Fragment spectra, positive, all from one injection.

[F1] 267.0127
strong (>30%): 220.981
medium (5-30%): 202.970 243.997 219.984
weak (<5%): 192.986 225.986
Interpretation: Likely inorganic or metal-containing ion. (p = 0.80). tR 35 s.

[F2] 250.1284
strong (>30%): 218.102 [C9H16NO5+ (CH4O lost)] 138.055 [C7H8NO2+] 97.029 [C5H5O2+] 104.071 [C4H10NO2+] 168.065 [C8H10NO3+ (C2H10O3 lost)] 126.055 [C6H8NO2+] 115.039 [C5H7O3+]
medium (5-30%): 96.045 [C5H6NO+] 218.063 200.091 [C9H14NO4+ (CH6O2 lost)] 226.954 157.007 69.034 [C4H5O+] 114.055 [C5H8NO2+]
Interpretation: Ion C10H20NO6+, likely [M+H]+ of C10H19NO6; structure open. Likely class: Organooxygen compounds. (p = 0.80). tR 77 s.
Candidates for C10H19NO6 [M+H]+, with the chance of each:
- COC1OC(CO)C(O)C(OC)C1NC(C)=O (0.18)
- CCOC1OC(CO)C(O)C(O)C1NC(C)=O (0.12)
- COCC1OC(O)C(NC(C)=O)C(OC)C1O (0.11)
- other (0.59)

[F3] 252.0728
strong (>30%): 252.073 [precursor] 162.077 [C7H8N5+ (C2H2O4 lost)]
medium (5-30%): 136.062 [C5H6N5+] 192.052 [C7H6N5O2+ (C2H4O2 lost)] 234.062 [C9H8N5O3+ (H2O lost)] 127.039 [C6H7O3+] 206.067 [C8H8N5O2+ (CH2O2 lost)] 188.057 [C8H6N5O+ (CH2O2 + H2O lost)]
weak (<5%): 181.097 235.108 148.062 234.111 199.060 187.857
Interpretation: [M+H]+ of C9H9N5O4; best candidate, uncertain: 2-(9H-purin-6-ylamino)butanedioic acid, O=C(O)CC(Nc1ncnc2[nH]cnc12)C(=O)O. Likely class: Carboxylic acids and derivatives. (p = 0.69). tR 88 s.
Candidates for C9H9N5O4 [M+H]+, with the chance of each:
- 2-(9H-purin-6-ylamino)butanedioic acid, O=C(O)CC(Nc1ncnc2[nH]cnc12)C(=O)O (0.69)
- other (0.31)

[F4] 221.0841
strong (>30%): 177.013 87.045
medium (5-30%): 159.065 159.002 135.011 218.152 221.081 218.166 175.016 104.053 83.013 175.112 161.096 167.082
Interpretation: Best ion formula, uncertain: C9H17O4S+. The call may need more than this one scan. tR 48 s.

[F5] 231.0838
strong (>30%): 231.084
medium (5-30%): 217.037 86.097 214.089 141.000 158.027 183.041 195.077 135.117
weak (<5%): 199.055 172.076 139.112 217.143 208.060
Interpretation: No annotation. tR 96 s.

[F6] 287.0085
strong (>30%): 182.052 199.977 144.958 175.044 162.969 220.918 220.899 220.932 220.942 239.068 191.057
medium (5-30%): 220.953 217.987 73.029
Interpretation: Likely inorganic or metal-containing ion. (p = 0.65). tR 88 s.

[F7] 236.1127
strong (>30%): 126.055 [C6H8NO2+] 138.055 [C7H8NO2+ (C2H10O4 lost)] 204.087 [C8H14NO5+ (CH4O lost)] 144.065 [C6H10NO3+ (C3H8O3 lost)] 186.076 [C8H12NO4+ (CH6O2 lost)]
medium (5-30%): 84.045 [C4H6NO+] 168.065 [C8H10NO3+ (CH8O3 lost)] 60.045 [C2H6NO+] 98.060 [C5H8NO+] 97.029 [C5H5O2+] 96.045 [C5H6NO+] 236.113 [precursor]
weak (<5%): 127.039 218.102
Interpretation: [M+H]+ of C9H17NO6; probably Methyl 2-acetamido-2-deoxy-glucopyranoside, COC1OC(CO)C(O)C(O)C1NC(C)=O or a near isomer. Likely class: Organooxygen compounds. (p = 0.77). tR 73 s.

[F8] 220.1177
strong (>30%): 170.081 [C8H12NO3+ (CH6O2 lost)] 150.951 178.946 128.071 [C6H10NO2+ (C3H8O3 lost)] 188.128 188.092 [C8H14NO4+ (CH4O lost)] 196.956 85.029 [C4H5O2+] 134.956 120.058 [C8H8O+•] 220.118 [precursor] 152.967 60.045 [C2H6NO+] 112.076 [C6H10NO+]
Interpretation: Ion C9H18NO5+, likely [M+H]+ of C9H17NO5; structure open. Likely class: Organooxygen compounds. (p = 0.86). tR 62 s.

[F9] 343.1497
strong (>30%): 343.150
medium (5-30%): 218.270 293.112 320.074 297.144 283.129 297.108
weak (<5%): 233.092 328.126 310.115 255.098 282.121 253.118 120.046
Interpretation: The ion is C15H23N2O7+. This scan alone may not settle the call. tR 74 s.

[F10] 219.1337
strong (>30%): 141.000 132.102 [C6H14NO2+ (C3H5NO2 lost)] 95.050 [C6H7O+] 60.045 [C2H6NO+] 160.076 219.136 [precursor]
medium (5-30%): 72.081 [C4H10N+] 159.112 [C7H15N2O2+ (C2H4O2 lost)] 173.128 [C8H17N2O2+ (CH2O2 lost)] 105.045 [C6H5N2+] 86.097 [C5H12N+] 53.039 [C4H5+] 177.967 139.058
Interpretation: Ion C9H19N2O4+, likely [M+H]+ of C9H18N2O4; structure open. Likely class: Carboxylic acids and derivatives. (p = 0.99). tR 76 s.

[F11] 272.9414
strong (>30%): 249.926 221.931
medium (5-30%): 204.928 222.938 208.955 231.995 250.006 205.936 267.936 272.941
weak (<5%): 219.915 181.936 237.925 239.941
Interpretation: Likely inorganic or metal-containing ion. (p = 0.80). tR 36 s.

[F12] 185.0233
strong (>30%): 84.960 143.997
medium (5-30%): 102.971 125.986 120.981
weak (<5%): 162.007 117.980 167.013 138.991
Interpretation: Probably not a sample metabolite as such: calcium adduct ion, CaC5H9N2O3+. (p = 0.93). tR 34 s.

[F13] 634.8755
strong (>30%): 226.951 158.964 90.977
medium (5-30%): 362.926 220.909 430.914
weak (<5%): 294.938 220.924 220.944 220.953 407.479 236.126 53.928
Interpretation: Likely inorganic or metal-containing ion. (p = 0.80). tR 41 s.

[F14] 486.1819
strong (>30%): 146.081 [C6H12NO3+] 120.066 [C4H10NO3+] 169.050 [C8H9O4+] 145.049 [C6H9O4+] 99.044 [C5H7O2+] 85.029 [C4H5O2+] 162.076 [C6H12NO4+] 187.060 [C8H11O5+] 84.045 [C4H6NO+] 134.081 [C5H12NO3+]
medium (5-30%): 60.045 [C2H6NO+] 155.034 [C7H7O4+] 486.178 [precursor] 102.055 [C4H8NO2+]
Interpretation: Best ion formula, uncertain: C18H32NO14+. Likely class: Organooxygen compounds. (p = 0.83). tR 46 s.

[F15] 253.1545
strong (>30%): 253.154 [precursor]
medium (5-30%): 124.076 [C7H10NO+] 235.144 [C13H19N2O2+ (H2O lost)] 220.909 190.122 208.132 220.925
weak (<5%): 220.936 235.107 193.097 [C10H13N2O2+ (C3H8O lost)] 220.946 235.132 220.891 207.148
Interpretation: Best ion formula, uncertain: C13H21N2O3+. (p = 0.89). tR 97 s.

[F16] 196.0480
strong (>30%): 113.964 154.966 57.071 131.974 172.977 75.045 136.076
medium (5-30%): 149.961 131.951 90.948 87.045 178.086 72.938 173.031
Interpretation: Fragments with one fitting formula: 87.045 C4H7O2+, 75.045 C3H7O2+. tR 88 s.

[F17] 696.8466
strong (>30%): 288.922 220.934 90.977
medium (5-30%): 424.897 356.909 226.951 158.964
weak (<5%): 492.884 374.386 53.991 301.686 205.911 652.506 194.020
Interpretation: Likely inorganic or metal-containing ion. (p = 0.80). tR 40 s.

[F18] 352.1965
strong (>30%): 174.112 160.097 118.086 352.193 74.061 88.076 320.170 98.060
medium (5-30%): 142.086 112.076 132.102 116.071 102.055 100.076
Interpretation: Neutral losses: CH4O to 320.170. Formula candidates: C15H30NO8+ (100% of fragment height). Under C15H30NO8+: fragments: 320.170 C14H26NO7+, 174.112 C8H16NO3+, 160.097 C7H14NO3+. tR 55 s.

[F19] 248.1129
strong (>30%): 248.113 [precursor] 216.778 230.102 [C10H16NO5+ (H2O lost)]
medium (5-30%): 212.092 [C10H14NO4+ (2 H2O lost)] 224.927 60.045 [C2H6NO+] 126.055 [C6H8NO2+] 216.087 [C9H14NO5+ (CH4O lost)] 170.081 [C8H12NO3+ (C2H6O3 lost)] 220.082 [C8H14NO6+ (C2H4 lost)] 130.086 [C6H12NO2+] 74.061 [C3H8NO+] 152.071 [C8H10NO2+ (C2H8O4 lost)] 70.066 [C4H8N+]
Interpretation: Best ion formula, uncertain: C10H18NO6+. (p = 0.87). tR 48 s.

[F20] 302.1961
strong (>30%): 302.196 [precursor] 102.092 [C5H12NO+]
medium (5-30%): 123.117 [C9H15+] 86.097 [C5H12N+] 172.108 62.061 [C2H8NO+]
weak (<5%): 81.070 [C6H9+] 185.165 72.081 [C4H10N+] 156.113 130.086 [C6H12NO2+] 128.107 70.066 84.081
Interpretation: Best ion formula, uncertain: C15H28NO5+. (p = 0.74). tR 97 s.
Candidates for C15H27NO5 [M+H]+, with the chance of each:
- CC1(C)CC(OC(=O)CCC(=O)O)CC(C)(C)N1CCO (0.18)
- CCON1C(C)(C)CC(OC(=O)CCC(=O)O)CC1(C)C (0.05)
- other (0.77)

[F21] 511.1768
strong (>30%): 511.176 [precursor] 493.165 85.029 [C4H5O2+] 218.973 70.066 [C4H8N+]
medium (5-30%): 98.061 [C5H8NO+] 160.097 [C7H14NO3+] 126.055 [C6H8NO2+] 111.044 [C6H7O2+] 287.112 [C13H19O7+] 83.050 [C5H7O+] 84.045 [C4H6NO+] 110.060 [C6H8NO+] 146.081 [C6H12NO3+]
Interpretation: Best ion formula, uncertain: C19H31N2O14+. (p = 0.60). tR 55 s.
Candidates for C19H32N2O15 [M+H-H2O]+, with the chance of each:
- alpha-Neup5Gc-(2->6)-GalpNAc, CC(=O)NC1C(O)OC(COC2(C(=O)O)CC(O)C(NC(=O)CO)C(C(O)C(O)CO)O2)C(O)C1O (0.29)
- other (0.71)

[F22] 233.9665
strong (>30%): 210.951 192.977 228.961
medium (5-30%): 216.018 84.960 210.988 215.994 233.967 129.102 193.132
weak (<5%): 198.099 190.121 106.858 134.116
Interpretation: Likely inorganic or metal-containing ion. (p = 0.80). tR 37 s.

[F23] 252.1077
strong (>30%): 104.107 [C5H14NO+]
medium (5-30%): 252.110 [precursor] 132.102 [C6H14NO2+] 234.097 [C9H16NO6+ (H2O lost)] 216.086 [C9H14NO5+ (2 H2O lost)]
weak (<5%): 217.749 86.097 198.076 60.081 103.039 73.029 104.071 144.066 60.045
Interpretation: [M+H]+ of C9H17NO7; best candidate, uncertain: CC(NC(C=O)C(O)C(O)C(O)CO)C(=O)O. (p = 0.51). tR 47 s.
Candidates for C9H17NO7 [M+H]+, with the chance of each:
- CC(NC(C=O)C(O)C(O)C(O)CO)C(=O)O (0.51)
- N-(1-deoxy-fructopyranos-1-yl)-alanine betaine, CC(NCC1(O)OCC(O)C(O)C1O)C(=O)O (0.14)
- N-(1-Deoxy-1-fructosyl)alanine, CC(NCC1(O)OC(CO)C(O)C1O)C(=O)O (0.09)
- other (0.26)

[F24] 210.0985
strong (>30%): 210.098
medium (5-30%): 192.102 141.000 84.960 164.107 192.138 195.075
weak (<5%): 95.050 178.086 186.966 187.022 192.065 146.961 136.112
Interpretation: Best ion formula, uncertain: C8H12N5O2+. The call may need more than this one scan. tR 76 s.

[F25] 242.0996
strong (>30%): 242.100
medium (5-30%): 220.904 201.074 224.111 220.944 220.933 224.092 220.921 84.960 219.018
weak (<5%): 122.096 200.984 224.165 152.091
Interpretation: The ion is C9H17NNaO5+. This ion alone may not settle the call. tR 61 s.

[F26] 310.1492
strong (>30%): 310.149 [precursor] 278.123 [C11H20NO7+ (CH4O lost)] 146.081 [C6H12NO3+] 292.139 [C12H22NO7+ (H2O lost)]
medium (5-30%): 260.113 [C11H18NO6+ (CH6O2 lost)] 84.045 [C4H6NO+] 116.071 [C5H10NO2+] 74.061 [C3H8NO+] 292.103 60.045 [C2H6NO+] 274.128 [C12H20NO6+ (2 H2O lost)] 128.071 [C6H10NO2+] 242.102 [C11H16NO5+ (CH8O3 lost)] 104.071 [C4H10NO2+]
Interpretation: Best ion formula, uncertain: C12H24NO8+. This scan alone may not settle the call. (p = 0.87). tR 43 s.

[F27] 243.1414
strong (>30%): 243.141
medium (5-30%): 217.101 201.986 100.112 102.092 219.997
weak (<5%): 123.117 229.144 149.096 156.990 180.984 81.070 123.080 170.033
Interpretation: Fragments with one fitting formula: 123.117 C9H15+, 123.080 C8H11O+, 102.092 C5H12NO+, 81.070 C6H9+. tR 58 s.

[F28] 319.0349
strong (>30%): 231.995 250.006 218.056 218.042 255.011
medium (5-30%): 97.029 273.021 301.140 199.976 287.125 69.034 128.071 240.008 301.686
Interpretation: Fragments with one fitting formula: 128.071 C6H10NO2+, 97.029 C5H5O2+, 69.034 C4H5O+. tR 83 s.

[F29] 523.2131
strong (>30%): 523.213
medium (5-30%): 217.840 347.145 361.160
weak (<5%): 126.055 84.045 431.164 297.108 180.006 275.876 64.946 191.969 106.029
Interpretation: Fragments with one fitting formula: 126.055 C6H8NO2+, 84.045 C4H6NO+. tR 46 s.

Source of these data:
Organism listed for the study: Synechococcus and Environmental
Instrument: Q-Exactive HF
Preparation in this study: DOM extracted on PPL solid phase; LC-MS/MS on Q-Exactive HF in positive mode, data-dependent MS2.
Study design: An interlaboratory comparison of dissolved organic matter (DOM) samples analysed by LC-MS/MS in one lab. Samples include environmental and Synechococcus-derived DOM extracts, with dilution or mixing series, plus blanks and a QC mix.
Sample: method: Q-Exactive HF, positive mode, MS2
Data set: InterLab DOM Comparison Lab 8 - Raw and mzML files
